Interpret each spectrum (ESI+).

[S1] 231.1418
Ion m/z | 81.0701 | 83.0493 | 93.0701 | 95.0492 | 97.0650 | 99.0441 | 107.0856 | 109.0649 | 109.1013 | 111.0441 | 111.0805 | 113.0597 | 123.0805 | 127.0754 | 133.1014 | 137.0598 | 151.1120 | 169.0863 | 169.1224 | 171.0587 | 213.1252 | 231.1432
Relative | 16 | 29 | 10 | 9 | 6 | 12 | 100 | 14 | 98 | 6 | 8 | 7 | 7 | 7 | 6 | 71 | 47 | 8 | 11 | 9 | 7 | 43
ann | C6H9+ loss of C6H14O2S | C5H7O+ loss of C7H16OS | C7H9+ loss of C5H14O2S | C6H7O+ loss of C6H16OS | C6H9O+ loss of C6H14OS | C5H7O2+ loss of C7H16S | C8H11+ loss of C4H12O2S | C7H9O+ loss of C5H14OS | C8H13+ loss of C4H10O2S | C6H7O2+ loss of C6H16S | C7H11O+ loss of C5H12OS | C6H9O2+ loss of C6H14S | - | C7H11O2+ loss of C5H12S | C10H13+ loss of C2H10O2S | - | C10H15O+ loss of C2H8OS | - | C10H17O2+ loss of C2H6S | - | - | precursor
Which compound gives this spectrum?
The ion is C12H23O2S+. A better scan would help confirm this. Estimated probability 0.97. Retention time: 1.0 min.

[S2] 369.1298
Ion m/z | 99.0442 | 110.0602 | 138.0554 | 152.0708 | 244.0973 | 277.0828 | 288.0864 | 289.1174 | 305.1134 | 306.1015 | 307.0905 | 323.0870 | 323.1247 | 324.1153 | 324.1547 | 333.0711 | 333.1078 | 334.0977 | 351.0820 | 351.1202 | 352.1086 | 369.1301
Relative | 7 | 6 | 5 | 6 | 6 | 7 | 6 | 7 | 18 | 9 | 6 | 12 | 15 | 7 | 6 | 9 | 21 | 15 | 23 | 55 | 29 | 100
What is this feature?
The ion is C16H21N2O8+. A better scan would help confirm this. Retention time: 1.0 min.

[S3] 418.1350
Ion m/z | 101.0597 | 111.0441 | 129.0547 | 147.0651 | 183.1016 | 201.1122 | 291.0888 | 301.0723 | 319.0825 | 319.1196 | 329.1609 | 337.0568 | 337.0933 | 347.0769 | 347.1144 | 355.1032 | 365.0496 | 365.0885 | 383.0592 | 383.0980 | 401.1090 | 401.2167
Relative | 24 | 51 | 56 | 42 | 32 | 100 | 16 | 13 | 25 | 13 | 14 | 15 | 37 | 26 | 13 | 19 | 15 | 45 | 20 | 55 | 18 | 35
ann | C5H9O2+ | C6H7O2+ | C6H9O3+ | C6H11O4+ | C10H15O3+ | C10H17O4+ | - | - | - | - | - | - | - | C17H15O8+ loss of H9NO3 | - | C16H19O9+ loss of CH5NO2 | - | - | - | C17H19O10+ loss of H2O + NH3 | C17H21O11+ loss of NH3 | -
Which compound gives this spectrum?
C17H24NO11+; most likely C17H20O11 as [M+NH4]+. No structure assigned. Estimated probability 0.87. Retention time: 1.2 min.

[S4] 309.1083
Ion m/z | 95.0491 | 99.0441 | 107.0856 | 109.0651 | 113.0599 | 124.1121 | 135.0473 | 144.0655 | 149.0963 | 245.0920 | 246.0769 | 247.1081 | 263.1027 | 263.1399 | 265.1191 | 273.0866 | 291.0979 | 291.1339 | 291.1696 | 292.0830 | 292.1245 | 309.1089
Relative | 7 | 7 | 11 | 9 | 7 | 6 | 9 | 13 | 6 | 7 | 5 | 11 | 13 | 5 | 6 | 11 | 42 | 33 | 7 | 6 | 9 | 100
ann | C6H7O+ | C5H7O2+ | C8H11+ | C7H9O+ | C6H9O2+ loss of C8H8N2O4 | C8H14N+ loss of C6H3NO6 | - | C6H10NO3+ loss of C8H7NO3 | C10H13O+ loss of C4H4N2O5 | C13H13N2O3+ loss of CH2O2 + H2O | C13H12NO4+ loss of CH5NO2 | C13H15N2O3+ loss of CH2O3 | C13H15N2O4+ loss of CH2O2 | - | C13H17N2O4+ loss of CO2 | C14H13N2O4+ loss of 2 H2O | C14H15N2O5+ loss of H2O | - | - | - | - | precursor
Annotation?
C14H17N2O6+; most likely C14H16N2O6 as [M+H]+. No structure assigned. Estimated probability 0.86. Retention time: 1.1 min.
Chance of each structure for C14H16N2O6 [M+H]+: Indicaxanthin, O=C([O-])C1=CC(=CC=[N+]2CCCC2C(=O)O)CC(C(=O)O)N1 32% | not listed 68%

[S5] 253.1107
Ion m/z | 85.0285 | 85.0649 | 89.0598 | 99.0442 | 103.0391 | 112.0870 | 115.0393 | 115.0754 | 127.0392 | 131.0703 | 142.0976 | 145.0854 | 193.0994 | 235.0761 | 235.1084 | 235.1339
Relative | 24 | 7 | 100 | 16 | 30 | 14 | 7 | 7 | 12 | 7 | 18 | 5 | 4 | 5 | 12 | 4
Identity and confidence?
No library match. Ranked ion formulas (unconfirmed): C10H21O5S+ (67% of fragment height). Low-mass fragments fit 142.0976 C6H12N3O+, 131.0703 C6H11O3+, 115.0754 C6H11O2+, 112.0870 C5H10N3+, 103.0391 C4H7O3+, 89.0598 C4H9O2+, 85.0649 C5H9O+. Often a marker: 89.0598 (polyethylene glycol unit); isomers are possible. Retention time: 0.9 min.

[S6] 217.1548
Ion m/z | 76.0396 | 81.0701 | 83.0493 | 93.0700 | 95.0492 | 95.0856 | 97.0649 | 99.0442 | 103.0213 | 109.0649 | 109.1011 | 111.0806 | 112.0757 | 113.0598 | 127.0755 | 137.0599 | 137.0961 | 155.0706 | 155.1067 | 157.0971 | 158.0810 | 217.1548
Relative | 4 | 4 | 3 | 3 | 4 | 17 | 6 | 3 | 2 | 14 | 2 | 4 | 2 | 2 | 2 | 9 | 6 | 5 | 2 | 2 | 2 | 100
ann | C2H6NO2+ loss of C8H15NO | C6H9+ loss of C4H12N2O3 | C5H7O+ loss of C5H14N2O2 | C7H9+ loss of C3H12N2O3 | C6H7O+ loss of C4H14N2O2 | C7H11+ loss of C3H10N2O3 | C6H9O+ loss of C4H12N2O2 | C5H7O2+ loss of C5H14N2O | - | C7H9O+ loss of C3H12N2O2 | C8H13+ loss of C2H8N2O3 | C7H11O+ loss of C3H10N2O2 | C6H10NO+ loss of C4H11NO2 | C6H9O2+ loss of C4H12N2O | C7H11O2+ loss of C3H10N2O | - | C9H13O+ loss of CH8N2O2 | - | C9H15O2+ loss of CH6N2O | C7H13N2O2+ loss of C3H8O | C7H12NO3+ loss of C3H9N | precursor
Annotation?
C10H21N2O3+; most likely C10H20N2O3 as [M+H]+. No structure assigned. Likely class: Fatty Acyls. A better scan would help confirm this. Estimated probability 0.84. Retention time: 1.0 min.
Chance of each structure for C10H20N2O3 [M+H]+: 4-(6-aminohexylamino)-4-oxobutanoic acid, NCCCCCCNC(=O)CCC(=O)O (in silico) 14% | not listed 86%

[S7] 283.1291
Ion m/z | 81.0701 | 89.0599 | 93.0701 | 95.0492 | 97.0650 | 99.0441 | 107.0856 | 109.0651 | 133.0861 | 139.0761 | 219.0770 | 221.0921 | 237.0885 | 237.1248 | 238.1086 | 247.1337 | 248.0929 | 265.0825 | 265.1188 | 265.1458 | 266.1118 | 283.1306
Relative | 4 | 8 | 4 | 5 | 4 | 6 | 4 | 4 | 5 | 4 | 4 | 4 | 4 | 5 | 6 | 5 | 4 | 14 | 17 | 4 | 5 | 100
ann | C6H9+ | C4H9O2+ loss of C9H10N2O3 | C7H9+ loss of C6H10N2O5 | C6H7O+ loss of C7H12N2O4 | C6H9O+ loss of C7H10N2O4 | C5H7O2+ loss of C8H12N2O3 | C8H11+ loss of C5H8N2O5 | C7H9O+ loss of C6H10N2O4 | C6H13O3+ loss of C7H6N2O2 | C8H11O2+ loss of C5H8N2O3 | C11H11N2O3+ loss of C2H8O2 | C11H13N2O3+ loss of C2H6O2 | - | - | - | - | C13H14NO4+ loss of H2O + NH3 | - | C13H17N2O4+ loss of H2O | - | - | precursor
What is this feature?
The ion is C13H19N2O5+. A better scan would help confirm this. Estimated probability 0.97. Retention time: 1.0 min.

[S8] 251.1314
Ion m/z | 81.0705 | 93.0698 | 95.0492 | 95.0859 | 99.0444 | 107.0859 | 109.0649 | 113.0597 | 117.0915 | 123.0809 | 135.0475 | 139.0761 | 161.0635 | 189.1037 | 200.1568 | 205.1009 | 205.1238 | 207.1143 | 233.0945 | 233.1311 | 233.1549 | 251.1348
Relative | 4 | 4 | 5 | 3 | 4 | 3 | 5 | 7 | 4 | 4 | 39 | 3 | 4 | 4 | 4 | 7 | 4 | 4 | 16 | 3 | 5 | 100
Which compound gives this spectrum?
Ion formula probably C10H20NO6+. The selected precursor is its M+1 isotope peak. Retention time: 1.2 min.

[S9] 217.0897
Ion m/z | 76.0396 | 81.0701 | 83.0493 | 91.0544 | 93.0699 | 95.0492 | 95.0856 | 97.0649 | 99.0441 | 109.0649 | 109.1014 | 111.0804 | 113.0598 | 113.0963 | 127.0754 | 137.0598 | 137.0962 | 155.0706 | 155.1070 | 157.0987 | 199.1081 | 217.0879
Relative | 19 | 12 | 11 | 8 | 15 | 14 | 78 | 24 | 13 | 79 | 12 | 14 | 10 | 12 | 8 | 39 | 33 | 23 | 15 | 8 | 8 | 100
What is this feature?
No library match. No confident formula. Low-mass fragments fit 155.1070 C9H15O2+, 155.0706 C8H11O3+, 137.0962 C9H13O+, 127.0754 C7H11O2+, 113.0963 C7H13O+, 113.0598 C6H9O2+, 111.0804 C7H11O+, 109.1014 C8H13+, 109.0649 C7H9O+, 99.0441 C5H7O2+, 97.0649 C6H9O+, 95.0856 C7H11+, 95.0492 C6H7O+, 93.0699 C7H9+, 83.0493 C5H7O+, 81.0701 C6H9+, 76.0396 C2H6NO2+. Retention time: 1.1 min.

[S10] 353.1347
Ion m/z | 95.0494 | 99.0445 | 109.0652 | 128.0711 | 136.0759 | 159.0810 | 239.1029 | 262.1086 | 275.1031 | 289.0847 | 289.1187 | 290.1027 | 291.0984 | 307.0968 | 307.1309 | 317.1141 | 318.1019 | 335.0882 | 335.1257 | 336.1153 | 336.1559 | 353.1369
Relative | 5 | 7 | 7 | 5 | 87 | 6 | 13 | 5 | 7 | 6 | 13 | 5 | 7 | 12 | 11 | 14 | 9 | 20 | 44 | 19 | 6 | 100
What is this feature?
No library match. No confident formula. Neutral losses: 2 H2O to 317.1141, CH2O2 + H2O to 289.1187. Low-mass fragments fit 136.0759 C8H10NO+, 128.0711 C6H10NO2+, 109.0652 C7H9O+, 99.0445 C5H7O2+, 95.0494 C6H7O+. Often a marker: 136.0759 (tyrosine immonium); isomers are possible. Retention time: 1.2 min.

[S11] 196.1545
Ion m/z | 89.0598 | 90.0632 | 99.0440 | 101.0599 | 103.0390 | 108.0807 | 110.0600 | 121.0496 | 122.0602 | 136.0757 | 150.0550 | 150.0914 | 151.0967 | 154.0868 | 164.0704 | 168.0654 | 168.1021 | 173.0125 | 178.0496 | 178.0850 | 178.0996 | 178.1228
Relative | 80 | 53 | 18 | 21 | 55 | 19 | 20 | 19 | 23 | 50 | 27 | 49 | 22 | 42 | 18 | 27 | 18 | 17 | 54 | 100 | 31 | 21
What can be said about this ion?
Ion formula probably C8H22NO4+. A better scan would help confirm this. Retention time: 1.1 min.

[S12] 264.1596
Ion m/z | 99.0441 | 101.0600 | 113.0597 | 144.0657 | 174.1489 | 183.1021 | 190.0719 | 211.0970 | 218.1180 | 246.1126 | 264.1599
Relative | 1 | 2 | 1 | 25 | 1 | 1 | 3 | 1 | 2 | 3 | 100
ann | C5H7O2+ loss of C10H15NO | C5H9O2+ loss of C10H13NO | C6H9O2+ loss of C9H13NO | C6H10NO3+ loss of C9H12 | - | C10H15O3+ loss of C5H7N | - | - | C13H16NO2+ loss of C2H6O | - | precursor
What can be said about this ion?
Ion formula probably C15H22NO3+. Estimated probability 0.89. Retention time: 1.3 min.

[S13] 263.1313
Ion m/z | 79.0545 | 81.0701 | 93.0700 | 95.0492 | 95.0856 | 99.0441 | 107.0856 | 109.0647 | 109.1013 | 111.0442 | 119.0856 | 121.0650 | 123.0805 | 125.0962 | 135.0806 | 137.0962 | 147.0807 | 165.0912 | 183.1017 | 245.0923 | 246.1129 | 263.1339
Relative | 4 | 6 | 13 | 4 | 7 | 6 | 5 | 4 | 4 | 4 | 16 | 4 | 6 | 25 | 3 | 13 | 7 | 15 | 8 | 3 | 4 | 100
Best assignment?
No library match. Ranked ion formulas (unconfirmed): C12H23O4S+ (93% of fragment height). The first would be C12H22O4S as [M+H]+. Assuming C12H23O4S+: main product ions: 183.1017 C10H15O3+, 165.0912 C10H13O2+, 147.0807 C10H11O+, 137.0962 C9H13O+, 135.0806 C9H11O+, 125.0962 C8H13O+, 121.0650 C8H9O+, 119.0856 C9H11+, 111.0442 C6H7O2+, 109.1013 C8H13+, 109.0647 C7H9O+, 107.0856 C8H11+, 99.0441 C5H7O2+, 95.0856 C7H11+, 95.0492 C6H7O+, 93.0700 C7H9+, 81.0701 C6H9+, 79.0545 C6H7+. Retention time: 1.0 min.

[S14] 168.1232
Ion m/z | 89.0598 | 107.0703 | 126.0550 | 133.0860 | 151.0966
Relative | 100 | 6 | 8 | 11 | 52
ann | C4H9O2+ loss of C2H9NO2 | C4H11O3+ loss of C2H7NO | - | C6H13O3+ loss of H2O + NH3 | C6H15O4+ loss of NH3
Annotation?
[M+NH4]+ of C6H14O4, probably Triethylene glycol, OCCOCCOCCO. Likely class: Organooxygen compounds. Estimated probability 0.81. Retention time: 1.0 min.
Chance of each structure for C6H14O4 [M+NH4]+: Triethylene glycol, OCCOCCOCCO 81% | not listed 19%

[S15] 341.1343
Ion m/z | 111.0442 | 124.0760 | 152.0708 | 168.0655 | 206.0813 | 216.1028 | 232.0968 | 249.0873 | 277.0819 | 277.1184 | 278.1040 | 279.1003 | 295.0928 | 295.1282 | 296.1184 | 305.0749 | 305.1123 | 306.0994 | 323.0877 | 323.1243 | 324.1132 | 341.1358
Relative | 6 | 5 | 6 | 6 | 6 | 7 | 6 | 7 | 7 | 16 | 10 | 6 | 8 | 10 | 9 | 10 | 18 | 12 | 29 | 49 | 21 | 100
ann | C6H7O2+ | C7H10NO+ | C8H10NO2+ loss of C7H11NO5 | C8H10NO3+ loss of C7H11NO4 | C11H12NO3+ loss of C4H9NO4 | C13H14NO2+ loss of C2H7NO5 | C13H14NO3+ loss of C2H7NO4 | C12H13N2O4+ loss of C3H8O3 | C13H13N2O5+ loss of C2H8O2 | C14H17N2O4+ loss of CH2O2 + H2O | - | - | C13H15N2O6+ loss of C2H6O | C14H19N2O5+ loss of CH2O2 | - | - | - | - | - | C15H19N2O6+ loss of H2O | - | precursor
Which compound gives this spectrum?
C15H21N2O7+; most likely C15H20N2O7 as [M+H]+. No structure assigned. Likely class: Carboxylic acids and derivatives. Estimated probability 0.87. Retention time: 1.1 min.

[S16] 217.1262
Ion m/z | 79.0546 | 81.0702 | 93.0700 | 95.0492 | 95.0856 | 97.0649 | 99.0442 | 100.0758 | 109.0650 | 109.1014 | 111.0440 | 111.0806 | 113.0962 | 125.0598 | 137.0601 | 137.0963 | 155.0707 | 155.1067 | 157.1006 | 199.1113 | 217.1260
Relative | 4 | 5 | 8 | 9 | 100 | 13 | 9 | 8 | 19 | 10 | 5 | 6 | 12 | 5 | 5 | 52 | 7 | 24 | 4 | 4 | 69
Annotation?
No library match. Ranked ion formulas (unconfirmed): C11H21O2S+ (83% of fragment height). Low-mass fragments fit 155.1067 C9H15O2+, 113.0962 C7H13O+, 111.0806 C7H11O+, 109.1014 C8H13+, 99.0442 C5H7O2+, 97.0649 C6H9O+, 95.0856 C7H11+, 81.0702 C6H9+. Retention time: 1.3 min.

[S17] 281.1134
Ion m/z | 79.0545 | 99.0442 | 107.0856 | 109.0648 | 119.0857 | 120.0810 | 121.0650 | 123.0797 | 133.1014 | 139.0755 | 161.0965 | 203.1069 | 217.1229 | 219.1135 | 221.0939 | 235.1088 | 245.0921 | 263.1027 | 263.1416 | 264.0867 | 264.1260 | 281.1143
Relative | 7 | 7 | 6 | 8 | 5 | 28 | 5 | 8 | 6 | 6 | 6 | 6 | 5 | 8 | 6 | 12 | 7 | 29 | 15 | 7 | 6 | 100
ann | C6H7+ | C5H7O2+ loss of C8H10N2O3 | C8H11+ loss of C5H6N2O5 | C7H9O+ loss of C6H8N2O4 | C9H11+ loss of C4H6N2O5 | C8H10N+ loss of C5H7NO5 | C8H9O+ loss of C5H8N2O4 | - | C10H13+ loss of C3H4N2O5 | C8H11O2+ loss of C5H6N2O3 | C11H13O+ loss of C2H4N2O4 | - | - | C12H15N2O2+ loss of CH2O3 | - | C12H15N2O3+ loss of CH2O2 | C13H13N2O3+ loss of 2 H2O | C13H15N2O4+ loss of H2O | - | C13H14NO5+ loss of NH3 | - | precursor
Best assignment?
C13H17N2O5+; most likely C13H16N2O5 as [M+H]+. No structure assigned. Estimated probability 0.87. Retention time: 1.4 min.

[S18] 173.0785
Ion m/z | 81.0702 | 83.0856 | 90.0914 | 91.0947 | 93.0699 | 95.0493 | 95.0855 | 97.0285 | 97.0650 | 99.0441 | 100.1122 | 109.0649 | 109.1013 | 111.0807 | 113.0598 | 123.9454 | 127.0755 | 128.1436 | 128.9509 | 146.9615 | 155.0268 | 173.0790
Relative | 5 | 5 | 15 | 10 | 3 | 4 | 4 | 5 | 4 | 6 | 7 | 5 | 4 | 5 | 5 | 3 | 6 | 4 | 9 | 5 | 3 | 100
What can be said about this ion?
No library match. No confident formula. Low-mass fragments fit 99.0441 C5H7O2+, 97.0285 C5H5O2+. Retention time: 1.1 min.

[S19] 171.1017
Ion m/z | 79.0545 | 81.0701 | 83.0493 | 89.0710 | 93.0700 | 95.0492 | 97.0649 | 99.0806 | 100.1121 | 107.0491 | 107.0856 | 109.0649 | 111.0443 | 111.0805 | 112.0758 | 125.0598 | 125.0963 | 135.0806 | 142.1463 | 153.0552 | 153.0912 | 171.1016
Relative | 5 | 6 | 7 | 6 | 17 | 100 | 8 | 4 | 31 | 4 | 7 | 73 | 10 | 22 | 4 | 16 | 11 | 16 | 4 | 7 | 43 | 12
ann | C6H7+ loss of C3H8O3 | C6H9+ loss of C3H6O3 | C5H7O+ loss of C4H8O2 | - | C7H9+ loss of C2H6O3 | C6H7O+ loss of C3H8O2 | C6H9O+ loss of C3H6O2 | C6H11O+ loss of C3H4O2 | - | C7H7O+ loss of C2H8O2 | C8H11+ loss of CH2O2 + H2O | C7H9O+ loss of C2H6O2 | C6H7O2+ loss of C3H8O | C7H11O+ loss of C2H4O2 | - | C7H9O2+ loss of C2H6O | C8H13O+ loss of CH2O2 | C9H11O+ loss of 2 H2O | - | - | C9H13O2+ loss of H2O | precursor
Annotation?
C9H15O3+; most likely C9H14O3 as [M+H]+. No structure assigned. Estimated probability 0.84. Retention time: 1.2 min.

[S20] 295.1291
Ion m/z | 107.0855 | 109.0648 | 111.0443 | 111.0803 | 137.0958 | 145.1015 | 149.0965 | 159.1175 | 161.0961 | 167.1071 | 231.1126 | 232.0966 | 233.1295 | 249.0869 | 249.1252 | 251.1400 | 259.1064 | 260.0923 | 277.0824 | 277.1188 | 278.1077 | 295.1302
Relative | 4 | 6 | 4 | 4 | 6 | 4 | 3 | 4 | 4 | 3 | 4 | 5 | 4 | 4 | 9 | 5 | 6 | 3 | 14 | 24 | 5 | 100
ann | C8H11+ loss of C6H8N2O5 | C7H9O+ loss of C7H10N2O4 | C6H7O2+ loss of C8H12N2O3 | C7H11O+ loss of C7H8N2O4 | C9H13O+ loss of C5H6N2O4 | C11H13+ loss of C3H6N2O5 | C10H13O+ loss of C4H6N2O4 | C12H15+ loss of C2H4N2O5 | C11H13O+ loss of C3H6N2O4 | C10H15O2+ loss of C4H4N2O3 | C13H15N2O2+ loss of CH2O2 + H2O | C13H14NO3+ loss of CH5NO2 | C13H17N2O2+ loss of CH2O3 | C12H13N2O4+ loss of C2H6O | - | C13H19N2O3+ loss of CO2 | - | C14H14NO4+ loss of H2O + NH3 | - | C14H17N2O4+ loss of H2O | - | precursor
Identity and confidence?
C14H19N2O5+; most likely C14H18N2O5 as [M+H]+. No structure assigned. Estimated probability 0.71. Retention time: 1.2 min.
Chance of each structure for C14H18N2O5 [M+H]+: Glutamylphenylalanine, NC(CCC(=O)NC(Cc1ccccc1)C(=O)O)C(=O)O 6% | NC(Cc1ccc(O)c(O)c1)C(=O)N1CCCC1C(=O)O 4% | not listed 90%

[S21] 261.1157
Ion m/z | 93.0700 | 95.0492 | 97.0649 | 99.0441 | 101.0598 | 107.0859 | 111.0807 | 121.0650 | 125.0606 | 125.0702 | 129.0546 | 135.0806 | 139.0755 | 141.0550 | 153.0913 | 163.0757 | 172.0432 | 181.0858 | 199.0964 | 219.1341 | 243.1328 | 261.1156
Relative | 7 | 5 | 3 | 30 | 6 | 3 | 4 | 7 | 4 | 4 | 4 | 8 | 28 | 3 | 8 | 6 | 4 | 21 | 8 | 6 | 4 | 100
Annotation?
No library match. Ranked ion formulas (unconfirmed): C12H21O4S+ (80% of fragment height). Assuming C12H21O4S+: main product ions: 199.0964 C10H15O4+, 181.0858 C10H13O3+, 163.0757 C10H11O2+, 153.0913 C9H13O2+, 141.0550 C7H9O3+, 139.0755 C8H11O2+, 135.0806 C9H11O+, 129.0546 C6H9O3+, 125.0606 C7H9O2+, 121.0650 C8H9O+, 111.0807 C7H11O+, 107.0859 C8H11+, 101.0598 C5H9O2+, 99.0441 C5H7O2+, 97.0649 C6H9O+, 95.0492 C6H7O+, 93.0700 C7H9+. Retention time: 1.1 min.

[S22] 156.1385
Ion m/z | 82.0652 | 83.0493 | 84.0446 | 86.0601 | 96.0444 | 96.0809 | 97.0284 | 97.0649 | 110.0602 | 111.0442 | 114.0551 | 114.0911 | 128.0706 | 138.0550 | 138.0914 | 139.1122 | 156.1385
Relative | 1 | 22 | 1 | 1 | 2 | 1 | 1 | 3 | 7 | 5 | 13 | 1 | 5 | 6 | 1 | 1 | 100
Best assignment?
The ion is C9H18NO+. May be an in-source fragment. Retention time: 1.0 min.

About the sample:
Source given for the study: environmental samples
Instrument: Q Exactive
Study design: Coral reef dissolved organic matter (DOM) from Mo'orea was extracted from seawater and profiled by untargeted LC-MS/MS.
Method: Q Exactive LC-MS/MS, PPL extract
Setting: coral reef, Mo'orea
Material: seawater DOM (PPL extract)
Title: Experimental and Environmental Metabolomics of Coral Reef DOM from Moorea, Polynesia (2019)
